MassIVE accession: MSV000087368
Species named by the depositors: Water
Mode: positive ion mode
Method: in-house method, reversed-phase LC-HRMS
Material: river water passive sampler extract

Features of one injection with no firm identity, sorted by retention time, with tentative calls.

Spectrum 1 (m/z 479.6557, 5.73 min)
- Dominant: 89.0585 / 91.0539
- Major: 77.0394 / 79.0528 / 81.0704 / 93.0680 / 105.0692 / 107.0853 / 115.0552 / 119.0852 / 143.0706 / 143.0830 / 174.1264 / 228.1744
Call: Small ions: 143.0706 C7H11O3+, 119.0852 C9H11+, 107.0853 C8H11+, 91.0539 C7H7+, 81.0704 C6H9+.

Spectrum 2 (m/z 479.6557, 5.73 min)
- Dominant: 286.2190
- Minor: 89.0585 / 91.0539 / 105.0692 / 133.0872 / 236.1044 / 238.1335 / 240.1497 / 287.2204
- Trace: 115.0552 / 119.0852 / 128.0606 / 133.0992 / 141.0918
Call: Small ions: 119.0852 C9H11+, 91.0539 C7H7+.

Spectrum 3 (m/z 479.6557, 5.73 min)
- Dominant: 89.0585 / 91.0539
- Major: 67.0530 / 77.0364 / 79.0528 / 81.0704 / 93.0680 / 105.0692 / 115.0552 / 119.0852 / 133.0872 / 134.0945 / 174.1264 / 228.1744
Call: Small ions: 119.0852 C9H11+, 91.0539 C7H7+, 81.0704 C6H9+.

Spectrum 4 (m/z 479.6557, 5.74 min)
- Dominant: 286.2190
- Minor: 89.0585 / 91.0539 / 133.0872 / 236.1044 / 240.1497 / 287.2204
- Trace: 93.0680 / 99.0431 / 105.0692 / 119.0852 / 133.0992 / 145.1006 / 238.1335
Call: Small ions: 119.0852 C9H11+, 91.0539 C7H7+.

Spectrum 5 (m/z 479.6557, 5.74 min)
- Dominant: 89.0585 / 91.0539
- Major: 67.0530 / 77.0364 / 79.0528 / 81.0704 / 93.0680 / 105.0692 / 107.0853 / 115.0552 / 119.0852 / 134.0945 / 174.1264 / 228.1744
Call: Small ions: 119.0852 C9H11+, 107.0853 C8H11+, 91.0539 C7H7+, 81.0704 C6H9+.

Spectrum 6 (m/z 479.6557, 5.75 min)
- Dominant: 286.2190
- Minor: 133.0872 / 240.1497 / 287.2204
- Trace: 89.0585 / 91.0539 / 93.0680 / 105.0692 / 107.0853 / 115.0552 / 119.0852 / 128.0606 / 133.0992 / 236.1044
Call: Small ions: 119.0852 C9H11+, 107.0853 C8H11+, 91.0539 C7H7+.

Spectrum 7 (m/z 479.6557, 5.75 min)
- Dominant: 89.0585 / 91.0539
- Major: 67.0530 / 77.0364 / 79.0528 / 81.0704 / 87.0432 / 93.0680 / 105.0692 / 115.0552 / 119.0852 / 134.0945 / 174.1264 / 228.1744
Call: Small ions: 119.0852 C9H11+, 91.0539 C7H7+, 81.0704 C6H9+.

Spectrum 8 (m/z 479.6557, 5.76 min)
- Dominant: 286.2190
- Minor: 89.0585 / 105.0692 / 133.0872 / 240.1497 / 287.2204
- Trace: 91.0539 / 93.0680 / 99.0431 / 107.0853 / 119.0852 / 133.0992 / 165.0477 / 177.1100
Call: Small ions: 119.0852 C9H11+, 107.0853 C8H11+, 91.0539 C7H7+.

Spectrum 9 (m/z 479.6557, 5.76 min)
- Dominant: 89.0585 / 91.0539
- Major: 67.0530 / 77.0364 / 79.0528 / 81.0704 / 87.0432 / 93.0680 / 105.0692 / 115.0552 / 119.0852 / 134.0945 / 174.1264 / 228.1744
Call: Small ions: 119.0852 C9H11+, 91.0539 C7H7+, 81.0704 C6H9+.

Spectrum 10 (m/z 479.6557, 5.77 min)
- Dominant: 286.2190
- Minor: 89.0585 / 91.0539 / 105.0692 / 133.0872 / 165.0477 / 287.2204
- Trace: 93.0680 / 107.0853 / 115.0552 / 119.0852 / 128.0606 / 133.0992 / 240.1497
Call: Small ions: 119.0852 C9H11+, 107.0853 C8H11+, 91.0539 C7H7+.

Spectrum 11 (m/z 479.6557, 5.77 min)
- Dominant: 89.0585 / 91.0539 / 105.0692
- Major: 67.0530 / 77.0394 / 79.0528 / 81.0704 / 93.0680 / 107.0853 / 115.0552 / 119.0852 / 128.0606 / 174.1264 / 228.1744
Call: Small ions: 119.0852 C9H11+, 107.0853 C8H11+, 91.0539 C7H7+, 81.0704 C6H9+.

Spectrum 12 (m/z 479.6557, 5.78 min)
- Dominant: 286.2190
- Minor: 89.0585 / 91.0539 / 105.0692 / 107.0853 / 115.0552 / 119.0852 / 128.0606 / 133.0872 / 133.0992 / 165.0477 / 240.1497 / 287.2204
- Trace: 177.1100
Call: Small ions: 119.0852 C9H11+, 107.0853 C8H11+, 91.0539 C7H7+.

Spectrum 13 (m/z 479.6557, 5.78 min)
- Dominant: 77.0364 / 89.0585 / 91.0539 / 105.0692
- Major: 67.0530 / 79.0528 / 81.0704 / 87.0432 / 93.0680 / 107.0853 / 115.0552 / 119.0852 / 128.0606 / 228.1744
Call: Small ions: 119.0852 C9H11+, 107.0853 C8H11+, 91.0539 C7H7+, 81.0704 C6H9+.

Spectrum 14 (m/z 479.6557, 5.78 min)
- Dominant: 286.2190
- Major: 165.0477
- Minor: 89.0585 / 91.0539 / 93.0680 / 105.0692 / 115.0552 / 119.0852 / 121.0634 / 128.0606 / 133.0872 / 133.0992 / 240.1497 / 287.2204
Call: Small ions: 119.0852 C9H11+, 91.0539 C7H7+.

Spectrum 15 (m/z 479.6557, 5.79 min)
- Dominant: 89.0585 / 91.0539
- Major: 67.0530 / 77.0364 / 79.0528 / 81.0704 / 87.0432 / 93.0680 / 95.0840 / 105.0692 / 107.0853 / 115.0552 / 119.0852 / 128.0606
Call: Small ions: 119.0852 C9H11+, 107.0853 C8H11+, 91.0539 C7H7+, 81.0704 C6H9+.
